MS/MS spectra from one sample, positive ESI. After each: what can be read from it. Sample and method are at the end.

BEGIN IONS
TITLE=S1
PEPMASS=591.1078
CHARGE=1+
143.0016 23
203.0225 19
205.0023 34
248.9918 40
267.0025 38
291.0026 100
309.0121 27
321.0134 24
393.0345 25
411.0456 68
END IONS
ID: Neutral losses: C6H12O6 to 411.0456, C12H20O10 to 267.0025. No confident formula. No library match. Observed at 0.4 min.

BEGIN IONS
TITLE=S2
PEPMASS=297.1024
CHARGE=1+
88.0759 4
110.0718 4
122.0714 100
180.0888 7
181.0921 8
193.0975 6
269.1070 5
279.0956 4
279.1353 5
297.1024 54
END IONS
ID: Ion formula probably C12H17N4O3S+. This scan alone may not settle the call. Observed at 0.5 min.
Peaks: 297.1024 C12H17N4O3S+ (precursor) | 269.1070 C11H17N4O2S+ | 193.0975 C10H13N2O2+ | 122.0714 C6H8N3+

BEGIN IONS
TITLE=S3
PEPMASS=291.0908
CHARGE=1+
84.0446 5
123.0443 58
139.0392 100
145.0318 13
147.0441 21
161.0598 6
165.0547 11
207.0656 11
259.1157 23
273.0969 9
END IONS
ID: Neutral losses: C6H10O4 to 145.0318. Fragments with one fitting formula: 139.0392 C7H7O3+, 123.0443 C7H7O2+. Candidate ion formulas, none certain: C12H19O6S+, score 0.46. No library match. Observed at 1.0 min.

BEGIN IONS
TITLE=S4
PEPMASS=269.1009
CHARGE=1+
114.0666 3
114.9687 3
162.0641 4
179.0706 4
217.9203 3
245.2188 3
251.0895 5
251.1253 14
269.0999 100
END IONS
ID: Ion formula probably C11H18NaO6+. This scan alone may not settle the call. Observed at 1.5 min.

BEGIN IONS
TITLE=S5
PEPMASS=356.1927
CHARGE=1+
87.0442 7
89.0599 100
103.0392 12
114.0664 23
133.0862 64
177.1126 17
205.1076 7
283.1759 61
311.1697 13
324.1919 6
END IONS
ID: Fragments with one fitting formula: 133.0862 C6H13O3+, 114.0664 C4H8N3O+, 103.0392 C4H7O3+, 89.0599 C4H9O2+, 87.0442 C4H7O2+. Candidate ion formulas, none certain: C14H30NO9+, score 0.44. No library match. Observed at 2.8 min.

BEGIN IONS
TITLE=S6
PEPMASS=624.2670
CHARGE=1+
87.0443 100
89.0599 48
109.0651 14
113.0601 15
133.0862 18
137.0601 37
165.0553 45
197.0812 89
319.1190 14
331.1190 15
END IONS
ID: C30H42NO13+; most likely C30H38O13 as [M+NH4]+. No structure assigned. Class: Dibenzylbutane lignans. This scan alone may not settle the call. Observed at 2.8 min.
Peaks: 331.1190 C18H19O6+ | 319.1190 C17H19O6+ | 197.0812 C10H13O4+ | 165.0553 C9H9O3+ | 137.0601 C8H9O2+ | 133.0862 C6H13O3+ | 113.0601 C6H9O2+ | 109.0651 C7H9O+ | 89.0599 C4H9O2+ | 87.0443 C4H7O2+

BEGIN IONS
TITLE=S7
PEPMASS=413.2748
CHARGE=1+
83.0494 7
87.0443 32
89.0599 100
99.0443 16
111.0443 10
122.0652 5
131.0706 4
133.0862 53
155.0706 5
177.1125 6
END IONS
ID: Ion formula probably C19H41O9+. Observed at 3.1 min.
Possible structures for C19H40O9 [M+H]+ (probability): CCCOCCOCCOCCOCCOCCOCCOCCOCCO (0.15) | CC(C)OCCOCCOCCOCCOCCOCCOCCOCCO (0.03) | none of these (0.82)
Peaks: 177.1125 C8H17O4+ | 155.0706 C8H11O3+ | 133.0862 C6H13O3+ | 111.0443 C6H7O2+ | 99.0443 C5H7O2+ | 89.0599 C4H9O2+ | 87.0443 C4H7O2+ | 83.0494 C5H7O+

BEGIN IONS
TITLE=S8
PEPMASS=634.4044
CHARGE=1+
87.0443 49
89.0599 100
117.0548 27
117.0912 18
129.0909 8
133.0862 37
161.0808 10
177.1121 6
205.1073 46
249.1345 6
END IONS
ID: C28H60NO14+; most likely C28H56O14 as [M+NH4]+. No structure assigned. Observed at 3.7 min.
Possible structures (probability): CC(C)(C)OC(=O)COCCOCCOCCOCCOCCOCCOCCOCCOCCOCCOCCO as [M+NH4]+ (0.10) | NCCOCCOCCOCCOCCOCCOCCOCCOCCOCCOCCOCCOCCOCCO as [M+H]+ (0.05) | C=COCCOCCOCCOCCOCCOCCOCCOCCOCCOCCOCCOCCOCCO as [M+NH4]+ (in silico) (0.05) | none of these (0.80)
Peaks: 249.1345 C11H21O6+ | 205.1073 C9H17O5+ | 177.1121 C8H17O4+ | 161.0808 C7H13O4+ | 133.0862 C6H13O3+ | 129.0909 C7H13O2+ | 117.0912 C6H13O2+ | 117.0548 C5H9O3+ | 89.0599 C4H9O2+ | 87.0443 C4H7O2+

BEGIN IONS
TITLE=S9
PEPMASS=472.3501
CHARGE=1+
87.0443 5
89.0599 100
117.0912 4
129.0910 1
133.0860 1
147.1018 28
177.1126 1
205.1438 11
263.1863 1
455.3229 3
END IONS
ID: C22H50NO9+; most likely C22H46O9 as [M+NH4]+. No structure assigned. Class: Organooxygen compounds. Observed at 3.8 min.
Possible structures for C22H46O9 [M+NH4]+ (probability): CC(CO)OCC(C)OCC(C)OCC(C)OCC(C)OCC(C)OCCOCCO (in silico) (0.14) | none of these (0.86)
Peaks: 205.1438 C10H21O4+ | 147.1018 C7H15O3+ | 117.0912 C6H13O2+ | 89.0599 C4H9O2+ | 87.0443 C4H7O2+

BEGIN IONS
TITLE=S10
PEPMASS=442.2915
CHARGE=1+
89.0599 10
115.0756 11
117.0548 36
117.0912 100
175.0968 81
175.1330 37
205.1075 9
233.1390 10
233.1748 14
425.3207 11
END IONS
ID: Fragments with one fitting formula: 117.0912 C6H13O2+, 117.0548 C5H9O3+, 115.0756 C6H11O2+, 89.0599 C4H9O2+. No confident formula. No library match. Observed at 4.0 min.

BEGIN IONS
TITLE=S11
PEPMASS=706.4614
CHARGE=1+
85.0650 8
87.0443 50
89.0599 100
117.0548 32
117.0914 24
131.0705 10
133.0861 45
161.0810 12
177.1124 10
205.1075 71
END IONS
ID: Fragments with one fitting formula: 133.0861 C6H13O3+, 131.0705 C6H11O3+, 117.0914 C6H13O2+, 117.0548 C5H9O3+, 89.0599 C4H9O2+, 87.0443 C4H7O2+, 85.0650 C5H9O+. Candidate ion formulas, none certain: C32H68NO15+, score 0.09. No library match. Observed at 4.2 min.

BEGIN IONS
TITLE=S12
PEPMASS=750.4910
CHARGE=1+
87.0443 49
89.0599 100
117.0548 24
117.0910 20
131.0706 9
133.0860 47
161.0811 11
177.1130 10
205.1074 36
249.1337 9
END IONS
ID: Fragments with one fitting formula: 133.0860 C6H13O3+, 131.0706 C6H11O3+, 117.0910 C6H13O2+, 117.0548 C5H9O3+, 89.0599 C4H9O2+, 87.0443 C4H7O2+. Candidate ion formulas, none certain: C38H73NO11P+, score 0.14. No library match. Observed at 4.2 min.

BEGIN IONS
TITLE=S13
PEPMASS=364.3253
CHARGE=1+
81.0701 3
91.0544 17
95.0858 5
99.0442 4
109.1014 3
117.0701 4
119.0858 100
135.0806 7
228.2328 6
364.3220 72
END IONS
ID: Fragments with one fitting formula: 135.0806 C9H11O+, 119.0858 C9H11+, 95.0858 C7H11+, 91.0544 C7H7+. No confident formula. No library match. Observed at 4.5 min.

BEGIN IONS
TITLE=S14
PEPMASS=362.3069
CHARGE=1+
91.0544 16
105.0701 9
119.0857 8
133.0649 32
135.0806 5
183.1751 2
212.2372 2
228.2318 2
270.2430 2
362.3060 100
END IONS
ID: Ion formula probably C23H40NO2+. Observed at 4.8 min.
Peaks: 362.3060 C23H40NO2+ (precursor) | 270.2430 C16H32NO2+ | 228.2318 C14H30NO+ | 212.2372 C14H30N+ | 183.1751 C12H23O+ | 135.0806 C9H11O+ | 133.0649 C9H9O+ | 119.0857 C9H11+ | 105.0701 C8H9+ | 91.0544 C7H7+

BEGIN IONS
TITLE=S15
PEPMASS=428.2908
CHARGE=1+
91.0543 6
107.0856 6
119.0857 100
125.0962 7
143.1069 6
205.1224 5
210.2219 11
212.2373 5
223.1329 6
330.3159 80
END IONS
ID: Fragments with one fitting formula: 143.1069 C8H15O2+, 125.0962 C8H13O+, 119.0857 C9H11+, 107.0856 C8H11+, 91.0543 C7H7+. No confident formula. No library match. Observed at 4.8 min.

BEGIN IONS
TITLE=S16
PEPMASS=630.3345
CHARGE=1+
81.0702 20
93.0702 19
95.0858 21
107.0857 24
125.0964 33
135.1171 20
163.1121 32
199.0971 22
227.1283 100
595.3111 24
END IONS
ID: Candidate ion formulas, none certain: C27H52NO15+, score 0.68. Top candidate: [M+NH4]+ of C27H48O15. Under C27H52NO15+: peaks explained: 227.1283 C12H19O4+, 199.0971 C10H15O4+, 163.1121 C11H15O+, 135.1171 C10H15+, 125.0964 C8H13O+, 107.0857 C8H11+, 95.0858 C7H11+, 93.0702 C7H9+, 81.0702 C6H9+. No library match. Observed at 5.2 min.

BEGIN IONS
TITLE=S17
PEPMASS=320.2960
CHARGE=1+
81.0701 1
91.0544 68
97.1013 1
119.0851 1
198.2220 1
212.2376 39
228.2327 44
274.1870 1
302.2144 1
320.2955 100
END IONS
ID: C21H38NO+; most likely C21H38NO as [M]+. No structure assigned. Class: Benzene and substituted derivatives. Observed at 5.4 min.
Possible structures for C21H38NO [M]+ (probability): benzyl-(12-hydroxydodecyl)-dimethylazanium, C[N+](C)(CCCCCCCCCCCCO)Cc1ccccc1 (0.30) | benzyl-(2-hydroxydodecyl)-dimethylazanium, CCCCCCCCCCC(O)C[N+](C)(C)Cc1ccccc1 (0.12) | benzyl-(11-hydroxydodecyl)-dimethylazanium, CC(O)CCCCCCCCCC[N+](C)(C)Cc1ccccc1 (0.10) | none of these (0.48)
Peaks: 320.2955 C21H38NO+ (precursor) | 228.2327 C14H30NO+ | 212.2376 C14H30N+ | 91.0544 C7H7+

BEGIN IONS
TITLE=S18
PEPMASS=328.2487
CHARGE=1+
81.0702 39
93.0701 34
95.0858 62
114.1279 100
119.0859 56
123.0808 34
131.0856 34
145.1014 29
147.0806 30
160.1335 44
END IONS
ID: Ion formula probably C18H34NO4+. Observed at 5.4 min.
Peaks: 160.1335 C8H18NO2+ | 147.0806 C10H11O+ | 145.1014 C11H13+ | 131.0856 C10H11+ | 123.0808 C8H11O+ | 119.0859 C9H11+ | 114.1279 C7H16N+ | 95.0858 C7H11+ | 93.0701 C7H9+ | 81.0702 C6H9+

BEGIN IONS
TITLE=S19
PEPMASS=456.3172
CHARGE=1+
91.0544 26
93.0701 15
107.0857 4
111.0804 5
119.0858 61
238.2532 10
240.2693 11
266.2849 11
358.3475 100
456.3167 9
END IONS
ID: Fragments with one fitting formula: 119.0858 C9H11+, 111.0804 C7H11O+, 93.0701 C7H9+, 91.0544 C7H7+. No confident formula. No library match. Observed at 5.5 min.

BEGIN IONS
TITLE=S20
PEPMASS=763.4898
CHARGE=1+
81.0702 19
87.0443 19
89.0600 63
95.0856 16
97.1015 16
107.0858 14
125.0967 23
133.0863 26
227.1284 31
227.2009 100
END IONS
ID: Fragments with one fitting formula: 133.0863 C6H13O3+, 125.0967 C8H13O+, 107.0858 C8H11+, 97.1015 C7H13+, 95.0856 C7H11+, 89.0600 C4H9O2+, 87.0443 C4H7O2+, 81.0702 C6H9+. No confident formula. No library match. Observed at 5.8 min.

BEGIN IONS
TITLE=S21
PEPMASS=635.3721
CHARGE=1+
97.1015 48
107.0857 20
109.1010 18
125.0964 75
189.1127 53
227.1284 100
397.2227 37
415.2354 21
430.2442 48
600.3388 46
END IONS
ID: Fragments with one fitting formula: 125.0964 C8H13O+, 109.1010 C8H13+, 107.0857 C8H11+, 97.1015 C7H13+. No confident formula. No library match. Observed at 5.9 min.

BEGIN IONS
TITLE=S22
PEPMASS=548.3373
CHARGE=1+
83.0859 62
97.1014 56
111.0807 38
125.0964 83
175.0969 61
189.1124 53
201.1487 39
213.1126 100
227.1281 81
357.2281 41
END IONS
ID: Fragments with one fitting formula: 125.0964 C8H13O+, 111.0807 C7H11O+, 97.1014 C7H13+, 83.0859 C6H11+. Candidate ion formulas, none certain: C27H51NO8P+, score 0.23. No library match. Observed at 5.9 min.

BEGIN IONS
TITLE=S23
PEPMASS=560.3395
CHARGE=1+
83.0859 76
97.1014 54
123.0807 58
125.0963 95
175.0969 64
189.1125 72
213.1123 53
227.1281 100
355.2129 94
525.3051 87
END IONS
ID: Fragments with one fitting formula: 125.0963 C8H13O+, 123.0807 C8H11O+, 97.1014 C7H13+, 83.0859 C6H11+. No confident formula. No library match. Observed at 6.0 min.

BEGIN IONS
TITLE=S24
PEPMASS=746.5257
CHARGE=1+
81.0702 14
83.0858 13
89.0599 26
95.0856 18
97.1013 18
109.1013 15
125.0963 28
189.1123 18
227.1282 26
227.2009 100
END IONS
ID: [M+NH4]+ of C36H72O14; a weak lead is CCCCCCCCCCCC(=O)OCCOCCOCCOCCOCCOCCOCCOCCOCCOCCOCCOCCO or something close to it. This scan alone may not settle the call. Observed at 6.2 min.
Possible structures for C36H72O14 [M+NH4]+ (probability): CCCCCCCCCCCC(=O)OCCOCCOCCOCCOCCOCCOCCOCCOCCOCCOCCOCCO (0.55) | none of these (0.45)
Peaks: 227.2009 C14H27O2+ | 227.1282 C12H19O4+ | 189.1123 C9H17O4+ | 125.0963 C8H13O+ | 109.1013 C8H13+ | 97.1013 C7H13+ | 95.0856 C7H11+ | 89.0599 C4H9O2+ | 83.0858 C6H11+ | 81.0702 C6H9+

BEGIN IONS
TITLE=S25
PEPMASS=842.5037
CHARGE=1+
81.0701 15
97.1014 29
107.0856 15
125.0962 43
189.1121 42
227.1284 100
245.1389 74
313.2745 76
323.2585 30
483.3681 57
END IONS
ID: Fragments with one fitting formula: 125.0962 C8H13O+, 107.0856 C8H11+, 97.1014 C7H13+, 81.0701 C6H9+. No confident formula. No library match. Observed at 6.3 min.

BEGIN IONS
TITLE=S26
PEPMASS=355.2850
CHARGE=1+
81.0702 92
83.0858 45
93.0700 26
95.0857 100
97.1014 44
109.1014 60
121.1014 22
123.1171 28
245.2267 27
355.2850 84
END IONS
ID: C21H39O4+; most likely C21H38O4 as [M+H]+. No structure assigned. Observed at 6.3 min.
Peaks: 355.2850 C21H39O4+ (precursor) | 245.2267 C18H29+ | 123.1171 C9H15+ | 121.1014 C9H13+ | 109.1014 C8H13+ | 97.1014 C7H13+ | 95.0857 C7H11+ | 93.0700 C7H9+ | 83.0858 C6H11+ | 81.0702 C6H9+

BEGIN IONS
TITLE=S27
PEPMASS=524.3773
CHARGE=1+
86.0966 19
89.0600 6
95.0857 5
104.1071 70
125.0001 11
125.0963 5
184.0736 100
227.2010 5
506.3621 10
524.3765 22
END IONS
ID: Candidate ion formulas, none certain: C30H54NO4S+, score 0.77. Top candidate: [M+H]+ of C30H53NO4S. Under C30H54NO4S+: peaks explained: 227.2010 C14H27O2+, 125.0963 C8H13O+, 104.1071 C5H14NO+, 95.0857 C7H11+, 86.0966 C5H12N+. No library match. Observed at 6.4 min.

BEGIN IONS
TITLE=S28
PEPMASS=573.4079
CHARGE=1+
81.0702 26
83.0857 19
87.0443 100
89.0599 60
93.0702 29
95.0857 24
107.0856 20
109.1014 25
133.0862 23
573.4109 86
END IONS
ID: Fragments with one fitting formula: 133.0862 C6H13O3+, 109.1014 C8H13+, 107.0856 C8H11+, 95.0857 C7H11+, 93.0702 C7H9+, 89.0599 C4H9O2+, 87.0443 C4H7O2+, 83.0857 C6H11+, 81.0702 C6H9+. No confident formula. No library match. Observed at 6.4 min.

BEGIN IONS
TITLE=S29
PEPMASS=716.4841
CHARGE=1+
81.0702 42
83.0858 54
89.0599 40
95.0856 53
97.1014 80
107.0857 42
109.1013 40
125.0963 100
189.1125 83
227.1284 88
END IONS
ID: Fragments with one fitting formula: 125.0963 C8H13O+, 109.1013 C8H13+, 107.0857 C8H11+, 97.1014 C7H13+, 95.0856 C7H11+, 89.0599 C4H9O2+, 83.0858 C6H11+, 81.0702 C6H9+. No confident formula. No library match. Observed at 6.4 min.

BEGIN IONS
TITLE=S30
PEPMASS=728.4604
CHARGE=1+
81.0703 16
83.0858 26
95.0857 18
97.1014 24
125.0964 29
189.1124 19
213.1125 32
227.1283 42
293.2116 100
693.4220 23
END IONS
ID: Neutral losses: H2O + NH3 to 693.4220. Candidate ion formulas, none certain: C38H66NO12+, score 0.60. Under C38H66NO12+: peaks explained: 693.4220 C38H61O11+, 293.2116 C18H29O3+, 227.1283 C12H19O4+, 213.1125 C11H17O4+, 189.1124 C9H17O4+, 125.0964 C8H13O+, 97.1014 C7H13+, 95.0857 C7H11+, 83.0858 C6H11+, 81.0703 C6H9+. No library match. Observed at 6.5 min.

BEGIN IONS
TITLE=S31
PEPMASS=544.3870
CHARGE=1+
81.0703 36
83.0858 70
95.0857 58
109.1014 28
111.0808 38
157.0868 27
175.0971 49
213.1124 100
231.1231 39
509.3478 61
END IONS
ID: Ion formula probably C29H54NO8+. This ion alone may not settle the call. Observed at 6.6 min.
Peaks: 509.3478 C29H49O7+ | 231.1231 C11H19O5+ | 213.1124 C11H17O4+ | 175.0971 C8H15O4+ | 157.0868 C8H13O3+ | 111.0808 C7H11O+ | 109.1014 C8H13+ | 95.0857 C7H11+ | 83.0858 C6H11+ | 81.0703 C6H9+

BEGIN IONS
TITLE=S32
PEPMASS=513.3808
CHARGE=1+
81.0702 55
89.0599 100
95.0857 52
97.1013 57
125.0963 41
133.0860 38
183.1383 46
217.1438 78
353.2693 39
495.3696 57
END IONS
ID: Neutral losses: H2O to 495.3696. Candidate ion formulas, none certain: C29H53O7+, score 0.77. Top candidate: [M+H]+ of C29H52O7. Under C29H53O7+: assigned ions: 495.3696 C29H51O6+, 353.2693 C21H37O4+, 217.1438 C11H21O4+, 183.1383 C11H19O2+, 125.0963 C8H13O+, 97.1013 C7H13+, 95.0857 C7H11+, 81.0702 C6H9+. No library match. Observed at 6.7 min.

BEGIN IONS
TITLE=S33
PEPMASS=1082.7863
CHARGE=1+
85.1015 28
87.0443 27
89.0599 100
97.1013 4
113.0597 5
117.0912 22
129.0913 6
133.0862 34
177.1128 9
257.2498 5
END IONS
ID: C53H112NO20+; most likely C53H108O20 as [M+NH4]+. No structure assigned. Observed at 6.9 min.
Possible structures for C53H108O20 [M+NH4]+ (probability): CCCCCCCCCCCCCCCOCCOCCOCCOCCOCCOCCOCCOCCOCCOCCOCCOCCOCCOCCOCCOCCOCCOCCOCCO (0.23) | CCCCCCCCCCCCCOCC(C)OCC(C)OCCOCCOCCOCCOCCOCCOCCOCCOCCOCCOCCOCCOCCOCCOCCOCCOCCO (in silico) (0.03) | CCCCCCCCCCCCOCCOCCOCCOCCOCCOCCOCCOCCOCCOCCOCCOCCOCCOCCOCCOCCOCCOCCOCCOC(C)C (in silico) (0.03) | none of these (0.71)
Peaks: 177.1128 C8H17O4+ | 133.0862 C6H13O3+ | 129.0913 C7H13O2+ | 117.0912 C6H13O2+ | 113.0597 C6H9O2+ | 97.1013 C7H13+ | 89.0599 C4H9O2+ | 87.0443 C4H7O2+ | 85.1015 C6H13+

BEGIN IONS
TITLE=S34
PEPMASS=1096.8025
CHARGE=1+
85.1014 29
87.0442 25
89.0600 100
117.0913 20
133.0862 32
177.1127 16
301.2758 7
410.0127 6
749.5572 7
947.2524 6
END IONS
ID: Fragments with one fitting formula: 133.0862 C6H13O3+, 117.0913 C6H13O2+, 89.0600 C4H9O2+, 87.0442 C4H7O2+, 85.1014 C6H13+. No confident formula. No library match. Observed at 7.1 min.

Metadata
Organism listed for the study: Homo sapiens
Mass spectrometer: Q Exactive
This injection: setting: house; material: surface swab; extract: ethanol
Study: Homechem LCMS data
